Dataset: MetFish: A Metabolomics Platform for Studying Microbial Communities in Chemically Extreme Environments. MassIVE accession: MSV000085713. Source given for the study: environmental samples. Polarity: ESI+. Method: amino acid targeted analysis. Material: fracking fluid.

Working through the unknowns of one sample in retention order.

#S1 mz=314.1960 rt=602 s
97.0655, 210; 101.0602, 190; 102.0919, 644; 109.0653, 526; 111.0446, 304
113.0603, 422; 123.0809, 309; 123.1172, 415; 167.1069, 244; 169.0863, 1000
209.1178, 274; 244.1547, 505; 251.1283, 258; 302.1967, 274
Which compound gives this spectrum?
Tentative formulas, best first: C16H28NO5+, score 0.66. If C16H28NO5+: assigned ions: 251.1283 C14H19O4+, 244.1547 C12H22NO4+, 209.1178 C12H17O3+, 169.0863 C9H13O3+, 167.1069 C10H15O2+, 123.1172 C9H15+, 123.0809 C8H11O+, 113.0603 C6H9O2+, 111.0446 C6H7O2+, 109.0653 C7H9O+, 102.0919 C5H12NO+, 101.0602 C5H9O2+, 97.0655 C6H9O+.

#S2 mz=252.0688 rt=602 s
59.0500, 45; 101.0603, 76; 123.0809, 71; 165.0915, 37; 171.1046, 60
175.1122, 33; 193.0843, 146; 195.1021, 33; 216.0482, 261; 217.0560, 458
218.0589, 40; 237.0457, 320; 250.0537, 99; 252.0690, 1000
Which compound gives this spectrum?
Best ion formula, uncertain: C12H14NO3S+. Estimated probability 0.57.
Ranked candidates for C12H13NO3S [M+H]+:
Dansyl acid, CN(C)c1cccc2c(S(=O)(=O)O)cccc12, p=38%
5-(dimethylamino)-2-naphthalenesulfonic acid, CN(C)c1cccc2cc(S(=O)(=O)O)ccc12, p=4%
something else, p=58%
Annotated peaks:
252.0690: C12H14NO3S+ precursor
237.0457: C11H11NO3S+•
217.0560: C12H11NOS+•
216.0482: C12H10NOS+
165.0915: C10H13O2+
123.0809: C8H11O+
101.0603: C5H9O2+
59.0500: C3H7O+

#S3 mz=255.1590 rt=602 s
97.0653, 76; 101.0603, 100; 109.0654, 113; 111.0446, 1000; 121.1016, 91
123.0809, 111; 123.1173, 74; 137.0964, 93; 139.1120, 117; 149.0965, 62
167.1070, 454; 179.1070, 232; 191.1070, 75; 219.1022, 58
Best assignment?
C14H23O4+; most likely C14H22O4 as [M+H]+. No structure assigned. Estimated probability 0.79.
Annotated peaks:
191.1070: C12H15O2+
179.1070: C11H15O2+
167.1070: C10H15O2+
149.0965: C10H13O+
139.1120: C9H15O+
137.0964: C9H13O+
123.1173: C9H15+
123.0809: C8H11O+
121.1016: C9H13+
111.0446: C6H7O2+
109.0654: C7H9O+
101.0603: C5H9O2+
97.0653: C6H9O+

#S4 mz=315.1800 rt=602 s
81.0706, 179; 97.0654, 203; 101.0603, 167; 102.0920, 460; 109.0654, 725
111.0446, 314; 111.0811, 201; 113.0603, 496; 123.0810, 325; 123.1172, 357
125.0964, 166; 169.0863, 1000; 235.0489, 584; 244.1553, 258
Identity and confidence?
Fragments with one fitting formula: 123.1172 C9H15+, 123.0810 C8H11O+, 113.0603 C6H9O2+, 111.0811 C7H11O+, 111.0446 C6H7O2+, 109.0654 C7H9O+, 102.0920 C5H12NO+, 101.0603 C5H9O2+, 97.0654 C6H9O+, 81.0706 C6H9+.

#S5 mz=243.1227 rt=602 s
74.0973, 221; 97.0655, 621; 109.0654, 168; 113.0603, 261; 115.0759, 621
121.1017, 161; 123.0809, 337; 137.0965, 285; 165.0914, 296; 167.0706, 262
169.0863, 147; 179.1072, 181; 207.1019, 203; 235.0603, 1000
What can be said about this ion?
Best ion formula, uncertain: C12H19O5+. This spectrum alone may not be enough to confirm it. Estimated probability 0.62.
Annotated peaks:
207.1019: C12H15O3+
179.1072: C11H15O2+
169.0863: C9H13O3+
167.0706: C9H11O3+
165.0914: C10H13O2+
137.0965: C9H13O+
123.0809: C8H11O+
121.1017: C9H13+
115.0759: C6H11O2+
113.0603: C6H9O2+
109.0654: C7H9O+
97.0655: C6H9O+

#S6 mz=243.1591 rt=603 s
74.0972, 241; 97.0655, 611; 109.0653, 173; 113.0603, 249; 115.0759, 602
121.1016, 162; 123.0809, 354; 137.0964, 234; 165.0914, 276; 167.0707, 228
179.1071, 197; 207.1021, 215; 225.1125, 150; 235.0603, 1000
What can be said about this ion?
Best ion formula, uncertain: C13H23O4+. This spectrum alone may not be enough to confirm it. Estimated probability 0.61.
Annotated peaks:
179.1071: C11H15O2+
165.0914: C10H13O2+
137.0964: C9H13O+
123.0809: C8H11O+
121.1016: C9H13+
115.0759: C6H11O2+
113.0603: C6H9O2+
109.0653: C7H9O+
97.0655: C6H9O+

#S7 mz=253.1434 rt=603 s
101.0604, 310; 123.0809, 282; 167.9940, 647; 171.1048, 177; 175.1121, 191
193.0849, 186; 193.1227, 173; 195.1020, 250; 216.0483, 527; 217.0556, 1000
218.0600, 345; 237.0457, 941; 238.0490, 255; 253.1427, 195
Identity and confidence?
Best ion formula, uncertain: C14H21O4+. This spectrum alone may not be enough to confirm it.

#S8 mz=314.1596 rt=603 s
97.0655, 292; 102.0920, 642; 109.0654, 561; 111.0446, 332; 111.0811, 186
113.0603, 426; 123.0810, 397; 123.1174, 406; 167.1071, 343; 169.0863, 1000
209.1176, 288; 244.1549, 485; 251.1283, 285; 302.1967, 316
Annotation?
Best ion formula, uncertain: C15H24NO6+. Estimated probability 0.78.
Annotated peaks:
251.1283: C14H19O4+
244.1549: C12H22NO4+
209.1176: C12H17O3+
169.0863: C9H13O3+
167.1071: C10H15O2+
123.1174: C9H15+
123.0810: C8H11O+
113.0603: C6H9O2+
111.0811: C7H11O+
111.0446: C6H7O2+
109.0654: C7H9O+
102.0920: C5H12NO+
97.0655: C6H9O+

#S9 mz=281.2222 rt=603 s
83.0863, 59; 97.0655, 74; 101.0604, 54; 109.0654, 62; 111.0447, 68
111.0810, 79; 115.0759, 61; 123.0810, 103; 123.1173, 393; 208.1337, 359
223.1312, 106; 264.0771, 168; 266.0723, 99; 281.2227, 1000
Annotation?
Fragments with one fitting formula: 123.1173 C9H15+, 123.0810 C8H11O+, 115.0759 C6H11O2+, 111.0810 C7H11O+, 111.0447 C6H7O2+, 109.0654 C7H9O+, 101.0604 C5H9O2+, 97.0655 C6H9O+, 83.0863 C6H11+.

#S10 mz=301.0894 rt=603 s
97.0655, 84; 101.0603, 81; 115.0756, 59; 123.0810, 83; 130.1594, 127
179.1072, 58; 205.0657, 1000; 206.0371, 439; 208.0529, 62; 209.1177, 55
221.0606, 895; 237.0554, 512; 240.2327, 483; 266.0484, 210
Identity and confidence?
Fragments with one fitting formula: 123.0810 C8H11O+, 101.0603 C5H9O2+, 97.0655 C6H9O+.

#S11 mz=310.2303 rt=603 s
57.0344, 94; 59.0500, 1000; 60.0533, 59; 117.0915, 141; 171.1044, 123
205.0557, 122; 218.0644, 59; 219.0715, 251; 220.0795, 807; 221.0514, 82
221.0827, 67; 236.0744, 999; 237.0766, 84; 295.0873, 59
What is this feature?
Fragments with one fitting formula: 59.0500 C3H7O+, 57.0344 C3H5O+.

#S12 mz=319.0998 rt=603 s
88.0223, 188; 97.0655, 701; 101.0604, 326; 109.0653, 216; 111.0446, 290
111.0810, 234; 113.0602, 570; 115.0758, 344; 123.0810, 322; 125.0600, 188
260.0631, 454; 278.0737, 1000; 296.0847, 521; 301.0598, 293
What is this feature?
Fragments with one fitting formula: 123.0810 C8H11O+, 115.0758 C6H11O2+, 113.0602 C6H9O2+, 111.0810 C7H11O+, 111.0446 C6H7O2+, 109.0653 C7H9O+, 101.0604 C5H9O2+, 97.0655 C6H9O+.

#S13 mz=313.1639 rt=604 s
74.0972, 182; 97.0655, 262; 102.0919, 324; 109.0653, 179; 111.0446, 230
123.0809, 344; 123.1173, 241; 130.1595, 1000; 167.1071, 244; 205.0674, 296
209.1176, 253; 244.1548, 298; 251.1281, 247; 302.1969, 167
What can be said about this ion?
Best ion formula, uncertain: C16H25O6+. This spectrum alone may not be enough to confirm it. Estimated probability 0.70.
Annotated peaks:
251.1281: C14H19O4+
209.1176: C12H17O3+
167.1071: C10H15O2+
123.1173: C9H15+
123.0809: C8H11O+
111.0446: C6H7O2+
109.0653: C7H9O+
97.0655: C6H9O+

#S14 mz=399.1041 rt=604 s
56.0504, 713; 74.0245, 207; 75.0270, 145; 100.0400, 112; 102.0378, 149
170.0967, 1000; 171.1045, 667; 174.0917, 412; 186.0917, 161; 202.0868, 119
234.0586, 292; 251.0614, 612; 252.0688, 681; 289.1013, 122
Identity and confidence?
[M+H]+ of C17H22N2O5S2; a weak lead is CN(C)c1cccc2c(S(=O)(=O)NC(CCS(C)=O)C(=O)O)cccc12 or something close to it. Estimated probability 0.51.
Ranked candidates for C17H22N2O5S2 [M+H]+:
CN(C)c1cccc2c(S(=O)(=O)NC(CCS(C)=O)C(=O)O)cccc12, p=33%
something else, p=67%
Annotated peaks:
289.1013: C15H17N2O2S+
251.0614: C12H13NO3S+•
234.0586: C12H12NO2S+
202.0868: C12H12NO2+
186.0917: C12H12NO+
102.0378: C4H8NS+
100.0400: C4H6NO2+
75.0270: C3H7S+
74.0245: C2H4NO2+
56.0504: C3H6N+

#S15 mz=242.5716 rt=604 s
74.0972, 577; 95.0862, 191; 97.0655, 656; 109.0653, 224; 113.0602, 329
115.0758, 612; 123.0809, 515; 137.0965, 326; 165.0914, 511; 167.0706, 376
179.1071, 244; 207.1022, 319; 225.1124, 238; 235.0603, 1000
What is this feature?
Unknown.

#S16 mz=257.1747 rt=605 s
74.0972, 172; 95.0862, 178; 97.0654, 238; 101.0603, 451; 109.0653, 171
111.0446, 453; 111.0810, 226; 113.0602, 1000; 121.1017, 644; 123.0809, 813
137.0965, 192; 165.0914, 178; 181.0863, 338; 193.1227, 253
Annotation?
Best ion formula, uncertain: C14H25O4+. Estimated probability 0.57.
Annotated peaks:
193.1227: C12H17O2+
137.0965: C9H13O+
123.0809: C8H11O+
121.1017: C9H13+
113.0602: C6H9O2+
111.0810: C7H11O+
111.0446: C6H7O2+
109.0653: C7H9O+
101.0603: C5H9O2+
97.0654: C6H9O+
95.0862: C7H11+

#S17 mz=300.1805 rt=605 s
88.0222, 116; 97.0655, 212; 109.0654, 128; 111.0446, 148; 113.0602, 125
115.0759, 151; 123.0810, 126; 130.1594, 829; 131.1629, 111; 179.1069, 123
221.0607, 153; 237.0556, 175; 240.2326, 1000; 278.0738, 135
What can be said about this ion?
Composition C15H26NO5+; not identified further.

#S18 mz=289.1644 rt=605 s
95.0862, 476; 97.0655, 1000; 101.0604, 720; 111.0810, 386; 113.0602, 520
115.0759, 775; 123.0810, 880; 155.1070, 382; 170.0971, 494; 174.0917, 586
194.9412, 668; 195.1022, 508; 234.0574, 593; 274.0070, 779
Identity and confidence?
Fragments with one fitting formula: 123.0810 C8H11O+, 115.0759 C6H11O2+, 113.0602 C6H9O2+, 111.0810 C7H11O+, 101.0604 C5H9O2+, 97.0655 C6H9O+, 95.0862 C7H11+.

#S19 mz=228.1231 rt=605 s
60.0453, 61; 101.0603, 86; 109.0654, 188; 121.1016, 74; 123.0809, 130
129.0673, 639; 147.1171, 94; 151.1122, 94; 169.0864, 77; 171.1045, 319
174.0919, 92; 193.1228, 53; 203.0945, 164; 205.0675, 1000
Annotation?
Best ion formula, uncertain: C11H18NO4+. Another ion of the same compound would help confirm this. Some main peaks are unassigned, so the spectrum may be mixed.

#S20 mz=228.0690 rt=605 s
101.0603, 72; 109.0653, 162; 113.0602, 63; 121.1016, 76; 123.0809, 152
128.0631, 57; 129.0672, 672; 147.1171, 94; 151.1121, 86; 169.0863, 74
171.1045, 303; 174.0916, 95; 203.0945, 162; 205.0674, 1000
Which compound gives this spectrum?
Fragments with one fitting formula: 123.0809 C8H11O+, 121.1016 C9H13+, 113.0602 C6H9O2+, 109.0653 C7H9O+, 101.0603 C5H9O2+.

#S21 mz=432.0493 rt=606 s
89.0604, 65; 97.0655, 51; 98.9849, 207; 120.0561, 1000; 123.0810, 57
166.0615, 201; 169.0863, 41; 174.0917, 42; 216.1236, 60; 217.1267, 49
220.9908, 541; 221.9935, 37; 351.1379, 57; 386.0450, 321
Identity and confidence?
Precursor loses CH2O2 to 386.0450. Fragments with one fitting formula: 123.0810 C8H11O+, 120.0561 C6H6N3+, 97.0655 C6H9O+, 89.0604 C4H9O2+.

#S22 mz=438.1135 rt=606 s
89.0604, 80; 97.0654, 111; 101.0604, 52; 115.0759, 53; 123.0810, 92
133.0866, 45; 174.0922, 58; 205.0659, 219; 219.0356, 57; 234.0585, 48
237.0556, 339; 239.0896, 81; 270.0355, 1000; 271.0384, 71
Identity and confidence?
Fragments with one fitting formula: 123.0810 C8H11O+, 115.0759 C6H11O2+, 101.0604 C5H9O2+, 97.0654 C6H9O+, 89.0604 C4H9O2+.

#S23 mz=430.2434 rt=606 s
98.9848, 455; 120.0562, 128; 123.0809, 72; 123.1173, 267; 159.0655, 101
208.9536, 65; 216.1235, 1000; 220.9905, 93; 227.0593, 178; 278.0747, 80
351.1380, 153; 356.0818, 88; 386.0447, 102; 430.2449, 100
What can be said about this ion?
Fragments with one fitting formula: 123.1173 C9H15+, 123.0809 C8H11O+, 120.0562 C6H6N3+.

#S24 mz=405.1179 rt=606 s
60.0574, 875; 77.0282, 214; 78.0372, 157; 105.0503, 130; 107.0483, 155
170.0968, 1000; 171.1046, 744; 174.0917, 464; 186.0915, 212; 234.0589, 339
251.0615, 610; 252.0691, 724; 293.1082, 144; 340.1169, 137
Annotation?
No confident match or formula.

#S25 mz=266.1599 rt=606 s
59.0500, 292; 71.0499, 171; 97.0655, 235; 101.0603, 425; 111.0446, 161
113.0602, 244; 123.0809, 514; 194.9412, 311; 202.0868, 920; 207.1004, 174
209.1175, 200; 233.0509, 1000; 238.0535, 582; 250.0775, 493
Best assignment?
Fragments with one fitting formula: 101.0603 C5H9O2+, 97.0655 C6H9O+, 71.0499 C4H7O+, 59.0500 C3H7O+.

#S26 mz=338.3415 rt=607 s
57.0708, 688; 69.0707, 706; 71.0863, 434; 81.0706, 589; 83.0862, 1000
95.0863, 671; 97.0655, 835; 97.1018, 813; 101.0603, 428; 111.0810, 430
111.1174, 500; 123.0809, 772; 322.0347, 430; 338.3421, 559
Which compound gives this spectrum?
C22H44NO+; most likely C22H43NO as [M+H]+. No structure assigned. Likely class: Fatty Acyls. Estimated probability 0.90.
Annotated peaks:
338.3421: C22H44NO+ precursor
123.0809: C8H11O+
111.1174: C8H15+
111.0810: C7H11O+
97.1018: C7H13+
97.0655: C6H9O+
95.0863: C7H11+
83.0862: C6H11+
81.0706: C6H9+
71.0863: C5H11+
69.0707: C5H9+
57.0708: C4H9+

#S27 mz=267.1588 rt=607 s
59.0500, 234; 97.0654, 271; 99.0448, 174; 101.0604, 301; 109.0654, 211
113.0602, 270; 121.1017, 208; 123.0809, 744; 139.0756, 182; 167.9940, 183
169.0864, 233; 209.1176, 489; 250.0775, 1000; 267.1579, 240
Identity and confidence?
Composition C15H23O4+; not identified further. Estimated probability 0.99.
Annotated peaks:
267.1579: C15H23O4+ precursor
209.1176: C12H17O3+
169.0864: C9H13O3+
139.0756: C8H11O2+
123.0809: C8H11O+
121.1017: C9H13+
113.0602: C6H9O2+
109.0654: C7H9O+
101.0604: C5H9O2+
99.0448: C5H7O2+
97.0654: C6H9O+
59.0500: C3H7O+

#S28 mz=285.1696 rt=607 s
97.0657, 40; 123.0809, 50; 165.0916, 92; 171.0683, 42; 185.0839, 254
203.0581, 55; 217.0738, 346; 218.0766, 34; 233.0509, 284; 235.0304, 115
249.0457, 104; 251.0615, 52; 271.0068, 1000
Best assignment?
Best ion formula, uncertain: C15H25O5+. Another ion of the same compound would help confirm this. Some main peaks are unassigned, so the spectrum may be mixed.

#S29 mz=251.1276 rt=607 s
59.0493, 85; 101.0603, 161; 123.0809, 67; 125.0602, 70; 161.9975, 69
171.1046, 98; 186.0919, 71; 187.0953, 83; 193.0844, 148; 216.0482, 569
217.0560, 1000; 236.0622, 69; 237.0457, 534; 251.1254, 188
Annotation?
Fragments with one fitting formula: 125.0602 C7H9O2+, 123.0809 C8H11O+, 101.0603 C5H9O2+, 59.0493 C3H7O+.
